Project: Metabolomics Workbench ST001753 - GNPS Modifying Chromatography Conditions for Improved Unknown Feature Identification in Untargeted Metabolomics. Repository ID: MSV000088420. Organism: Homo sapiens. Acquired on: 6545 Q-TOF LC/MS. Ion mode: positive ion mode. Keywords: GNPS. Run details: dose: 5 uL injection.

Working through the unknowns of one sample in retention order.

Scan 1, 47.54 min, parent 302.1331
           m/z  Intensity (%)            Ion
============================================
        44.049              9       C2H6N+
        84.079              5
        84.961              7
        96.069              9
       109.074              7
       112.100             22
       112.989              5
       125.098              5
       126.000              6
       126.101             10
       139.999              6
       166.871             10
       170.091            100   C7H12N3O2+
       171.098              8
       200.973              8
       212.020              6
       258.025              7
       284.293              8
Result: Best ion formula, uncertain: C12H20N3O6+. This scan alone may not settle the call. (p = 0.75).
Candidates, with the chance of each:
C[n+]1cc(CC(N)C(=O)O)n(C2OC(CO)C(O)C2O)c1 as [M]+, p=0.09
Cn1cncc1CC(NC1OC(CO)C(O)C1O)C(=O)O as [M+H]+ (in silico), p=0.07
other, p=0.84

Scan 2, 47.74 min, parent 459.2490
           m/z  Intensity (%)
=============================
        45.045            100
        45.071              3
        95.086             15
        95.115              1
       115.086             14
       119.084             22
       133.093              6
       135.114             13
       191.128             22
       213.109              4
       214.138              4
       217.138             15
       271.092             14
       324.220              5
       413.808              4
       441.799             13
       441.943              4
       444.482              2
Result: By mass alone: 115.086 C5H11N2O+, 95.086 C7H11+.

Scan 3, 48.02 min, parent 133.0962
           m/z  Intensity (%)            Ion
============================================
        45.034             66 C2H5O+ loss of C3H8N2O
        62.929             10
        70.065            100 C4H8N+ loss of CH5NO2
Result: Likely formula C5H12N2O2 ([M+H]+, ion C5H13N2O2+). Likely class: Carboxylic acids and derivatives. (p = 0.87).
Candidates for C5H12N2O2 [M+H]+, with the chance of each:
Ornithine, NCCCC(N)C(=O)O, p=0.23
2-(1-aminoethylamino)propanoic acid, CC(N)NC(C)C(=O)O, p=0.12
2-(2-aminoethylamino)propanoic acid, CC(NCCN)C(=O)O, p=0.03
other, p=0.62
